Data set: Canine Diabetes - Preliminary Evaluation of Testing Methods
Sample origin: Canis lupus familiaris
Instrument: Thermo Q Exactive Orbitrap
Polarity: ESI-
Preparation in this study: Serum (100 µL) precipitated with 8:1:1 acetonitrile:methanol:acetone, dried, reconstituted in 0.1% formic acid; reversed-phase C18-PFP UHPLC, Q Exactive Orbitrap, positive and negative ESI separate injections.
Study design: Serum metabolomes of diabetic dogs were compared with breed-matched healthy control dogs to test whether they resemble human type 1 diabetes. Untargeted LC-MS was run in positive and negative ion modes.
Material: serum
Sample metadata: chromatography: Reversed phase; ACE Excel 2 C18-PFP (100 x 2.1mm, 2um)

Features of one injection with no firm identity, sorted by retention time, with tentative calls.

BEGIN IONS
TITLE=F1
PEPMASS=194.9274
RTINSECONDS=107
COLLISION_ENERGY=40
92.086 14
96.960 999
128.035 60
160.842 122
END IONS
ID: Reads as inorganic or metal-containing ion. A better scan would help confirm this.

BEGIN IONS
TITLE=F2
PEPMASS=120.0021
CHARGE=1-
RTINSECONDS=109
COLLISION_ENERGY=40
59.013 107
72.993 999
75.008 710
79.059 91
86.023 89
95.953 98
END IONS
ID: The ion is C3H3O5-. The selected precursor is its M+1 isotope peak.

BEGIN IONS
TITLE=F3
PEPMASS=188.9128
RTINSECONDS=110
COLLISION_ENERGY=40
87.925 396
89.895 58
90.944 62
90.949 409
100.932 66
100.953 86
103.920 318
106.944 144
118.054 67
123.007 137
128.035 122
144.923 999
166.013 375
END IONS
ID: Reads as inorganic or metal-containing ion.

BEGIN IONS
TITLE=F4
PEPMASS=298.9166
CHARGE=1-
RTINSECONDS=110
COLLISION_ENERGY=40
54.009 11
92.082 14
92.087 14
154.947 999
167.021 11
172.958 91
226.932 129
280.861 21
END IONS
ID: Reads as inorganic or metal-containing ion.

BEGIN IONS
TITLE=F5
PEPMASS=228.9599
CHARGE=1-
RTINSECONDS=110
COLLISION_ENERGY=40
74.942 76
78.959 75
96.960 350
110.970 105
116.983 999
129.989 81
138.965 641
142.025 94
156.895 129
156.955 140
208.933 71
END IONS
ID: Reads as inorganic or metal-containing ion.

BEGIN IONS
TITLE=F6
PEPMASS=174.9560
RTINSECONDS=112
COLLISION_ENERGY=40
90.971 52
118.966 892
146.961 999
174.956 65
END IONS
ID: Probably not a sample metabolite as such: calcium adduct ion, CaC3H3O6-.

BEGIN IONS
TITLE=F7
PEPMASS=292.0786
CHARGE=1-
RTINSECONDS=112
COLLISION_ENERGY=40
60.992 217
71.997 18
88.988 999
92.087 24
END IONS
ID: Best ion formula, uncertain: C9H14N3O8-.
Annotated peaks: 60.992 CHO3-; 88.988 C2HO4-
Chance of each structure for C8H13N3O6 [M+HCOO]-: Doranidazole, O=[N+]([O-])c1nccn1COC(CO)C(O)CO, p=0.15; not listed, p=0.85

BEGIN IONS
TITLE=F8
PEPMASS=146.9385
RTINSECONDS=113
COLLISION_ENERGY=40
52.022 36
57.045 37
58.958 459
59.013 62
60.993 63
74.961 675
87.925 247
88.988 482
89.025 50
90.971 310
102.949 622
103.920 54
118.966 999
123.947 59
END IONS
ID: Reads as inorganic or metal-containing ion. The spectrum may be mixed.

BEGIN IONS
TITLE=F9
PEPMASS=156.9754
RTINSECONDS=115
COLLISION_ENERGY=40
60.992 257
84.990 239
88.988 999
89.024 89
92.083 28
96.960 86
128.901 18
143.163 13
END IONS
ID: Probably not a sample metabolite as such: magnesium adduct ion, MgC5H2O3Na-.

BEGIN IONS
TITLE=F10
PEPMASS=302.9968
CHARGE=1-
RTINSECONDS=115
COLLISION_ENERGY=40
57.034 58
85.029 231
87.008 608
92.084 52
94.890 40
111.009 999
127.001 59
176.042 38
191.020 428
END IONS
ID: C8H6F3O9-; most likely C8H7F3O9 as [M-H]-. No structure assigned.
Annotated peaks: 57.034 C3H5O-; 85.029 C4H5O2-; 87.008 C3H3O3-; 111.009 C5H3O3-
Chance of each structure for C8H7F3O9 [M-H]-: O=C(O)CC(O)(CC(=O)OOC(=O)C(F)(F)F)C(=O)O (in silico), p=0.19; not listed, p=0.81

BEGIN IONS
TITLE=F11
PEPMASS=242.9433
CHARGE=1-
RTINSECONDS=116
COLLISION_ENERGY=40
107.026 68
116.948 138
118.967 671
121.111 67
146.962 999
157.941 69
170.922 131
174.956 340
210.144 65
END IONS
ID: Reads as inorganic or metal-containing ion.

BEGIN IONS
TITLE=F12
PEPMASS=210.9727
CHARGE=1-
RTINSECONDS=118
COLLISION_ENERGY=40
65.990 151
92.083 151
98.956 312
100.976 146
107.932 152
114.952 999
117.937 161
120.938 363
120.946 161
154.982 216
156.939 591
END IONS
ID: Reads as inorganic or metal-containing ion. The spectrum may be mixed.

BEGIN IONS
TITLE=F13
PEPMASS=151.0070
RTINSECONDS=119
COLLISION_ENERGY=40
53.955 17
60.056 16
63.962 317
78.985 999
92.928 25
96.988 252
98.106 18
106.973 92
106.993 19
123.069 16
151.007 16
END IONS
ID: Tentatively 3-(methylsulfonyl)propanoic acid, CS(=O)(=O)CCC(=O)O (C4H8O4S, [M-H]-).
Annotated peaks: 78.985 CH3O2S- (loss of C3H4O2); 151.007 C4H7O4S- precursor
Chance of each structure for C4H8O4S [M-H]-: 3-(methylsulfonyl)propanoic acid, CS(=O)(=O)CCC(=O)O, p=0.50; Rimboxa, CS1(=O)(O)CCC(=O)O1, p=0.06; not listed, p=0.44

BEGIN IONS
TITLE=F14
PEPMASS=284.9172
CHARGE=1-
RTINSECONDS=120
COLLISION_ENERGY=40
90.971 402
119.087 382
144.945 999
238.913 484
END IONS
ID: Reads as inorganic or metal-containing ion.

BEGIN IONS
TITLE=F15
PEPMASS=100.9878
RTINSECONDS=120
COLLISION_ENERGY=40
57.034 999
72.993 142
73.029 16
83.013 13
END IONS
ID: The ion is C3HO4-. A better scan would help confirm this. Much of the strong signal is not assigned to this ion. The spectrum may be mixed.

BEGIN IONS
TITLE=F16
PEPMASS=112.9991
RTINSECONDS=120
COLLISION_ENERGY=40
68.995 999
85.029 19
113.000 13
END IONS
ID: The ion is C3HN2O3-. Much of the strong signal is not assigned to this ion. The spectrum may be mixed.

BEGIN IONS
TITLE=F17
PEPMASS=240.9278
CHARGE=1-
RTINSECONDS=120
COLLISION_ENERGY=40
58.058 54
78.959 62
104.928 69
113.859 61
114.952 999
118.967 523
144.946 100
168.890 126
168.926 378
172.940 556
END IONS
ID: Reads as inorganic or metal-containing ion.

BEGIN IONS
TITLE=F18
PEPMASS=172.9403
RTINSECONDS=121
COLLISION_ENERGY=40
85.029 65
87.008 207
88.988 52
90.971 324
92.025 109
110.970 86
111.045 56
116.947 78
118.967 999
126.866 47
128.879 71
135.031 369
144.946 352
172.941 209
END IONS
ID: Reads as inorganic or metal-containing ion. A better scan would help confirm this.

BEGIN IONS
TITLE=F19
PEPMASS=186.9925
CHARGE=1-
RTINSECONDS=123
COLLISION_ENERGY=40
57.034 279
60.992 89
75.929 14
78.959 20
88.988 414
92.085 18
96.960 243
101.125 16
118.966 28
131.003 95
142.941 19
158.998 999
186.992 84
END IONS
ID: Precursor loses CO to 158.998. Candidate ion formulas, none certain: C3H9O5P2- (48% of fragment height).

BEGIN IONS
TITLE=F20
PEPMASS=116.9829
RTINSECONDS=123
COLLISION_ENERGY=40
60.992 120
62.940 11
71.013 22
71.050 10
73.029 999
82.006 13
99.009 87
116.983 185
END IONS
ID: Best ion formula, uncertain: C3HO5-. Much of the strong signal is not assigned to this ion.

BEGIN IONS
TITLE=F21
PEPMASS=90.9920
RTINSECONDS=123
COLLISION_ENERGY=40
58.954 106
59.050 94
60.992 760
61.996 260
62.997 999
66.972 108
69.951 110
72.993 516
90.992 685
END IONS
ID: Precursor loses CO to 62.997. The spectrum may be mixed.

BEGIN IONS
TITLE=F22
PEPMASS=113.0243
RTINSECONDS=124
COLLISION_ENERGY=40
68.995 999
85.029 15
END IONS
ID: C5H5O3-; most likely C5H6O3 as [M-H]-. No structure assigned. Much of the strong signal is not assigned to this ion. The spectrum may be mixed.

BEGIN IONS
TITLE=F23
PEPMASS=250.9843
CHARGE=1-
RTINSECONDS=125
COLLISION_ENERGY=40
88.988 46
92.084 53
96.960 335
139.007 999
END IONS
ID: Best ion formula, uncertain: C5H8NaO8S-. This ion alone may not settle the call.
Annotated peaks: 88.988 C2HO4-; 96.960 HO4S-; 139.007 C3H7O4S-

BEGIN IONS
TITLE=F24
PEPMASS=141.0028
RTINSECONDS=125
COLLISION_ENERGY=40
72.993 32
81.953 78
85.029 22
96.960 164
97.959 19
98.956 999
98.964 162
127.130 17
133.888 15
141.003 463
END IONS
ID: Reads as inorganic or metal-containing ion.

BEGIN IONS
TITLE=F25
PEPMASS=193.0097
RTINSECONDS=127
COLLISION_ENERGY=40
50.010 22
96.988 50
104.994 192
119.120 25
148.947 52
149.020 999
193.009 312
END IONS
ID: Precursor loses CO2 to 149.020. Candidate ion formulas, none certain: C7H10ClO2S- (66% of fragment height).

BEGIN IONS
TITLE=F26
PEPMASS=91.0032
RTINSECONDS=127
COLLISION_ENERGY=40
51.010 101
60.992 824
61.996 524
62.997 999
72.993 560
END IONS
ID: Precursor loses H2O to 72.993, CH2O to 60.992.

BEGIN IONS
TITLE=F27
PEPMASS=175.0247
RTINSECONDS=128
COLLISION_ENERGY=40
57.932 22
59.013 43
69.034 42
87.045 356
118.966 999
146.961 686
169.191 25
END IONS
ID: The ion is C6H7O6-. Much of the strong signal is not assigned to this ion. The spectrum may be mixed.

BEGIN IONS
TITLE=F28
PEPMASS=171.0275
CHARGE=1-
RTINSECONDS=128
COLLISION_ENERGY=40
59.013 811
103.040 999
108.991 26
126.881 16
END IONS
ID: Tentatively 2-hydroxybutyric acid, CCC(O)C(=O)O (C4H8O3, [M-H+HCOONa]-). This ion alone may not settle the call.
Annotated peaks: 59.013 C2H3O2-; 103.040 C4H7O3- (loss of CHNaO2)

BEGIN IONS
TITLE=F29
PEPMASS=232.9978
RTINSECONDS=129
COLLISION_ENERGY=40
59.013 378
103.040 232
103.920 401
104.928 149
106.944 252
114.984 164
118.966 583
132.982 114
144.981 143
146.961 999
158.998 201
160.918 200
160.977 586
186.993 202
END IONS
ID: Reads as inorganic or metal-containing ion.
